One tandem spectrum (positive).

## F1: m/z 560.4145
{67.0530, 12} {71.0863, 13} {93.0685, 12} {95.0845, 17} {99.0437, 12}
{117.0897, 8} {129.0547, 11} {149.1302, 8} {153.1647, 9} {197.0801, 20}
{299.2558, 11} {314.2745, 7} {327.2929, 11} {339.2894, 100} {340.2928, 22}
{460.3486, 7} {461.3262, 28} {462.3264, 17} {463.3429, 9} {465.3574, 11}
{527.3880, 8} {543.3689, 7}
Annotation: Best ion formula, uncertain: C30H58NO8+. Confidence 0.60. Observed at 8.1 min.
Peaks:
- 71.0863 = C5H11+
- 95.0845 = C7H11+
- 99.0437 = C5H7O2+
- 129.0547 = C6H9O3+
- 197.0801 = C10H13O4+
- 339.2894 = C21H39O3+
- 461.3262 = C28H45O5+
- 463.3429 = C28H47O5+
- 465.3574 = C28H49O5+

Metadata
Organism or sample type: Tunicata
Mass spectrometer: 6545 Q-TOF LC/MS
Preparation in this study: Tunicate extracts, some SPE fractions, analysed on an Agilent 6545 Q-TOF LC/MS.
Run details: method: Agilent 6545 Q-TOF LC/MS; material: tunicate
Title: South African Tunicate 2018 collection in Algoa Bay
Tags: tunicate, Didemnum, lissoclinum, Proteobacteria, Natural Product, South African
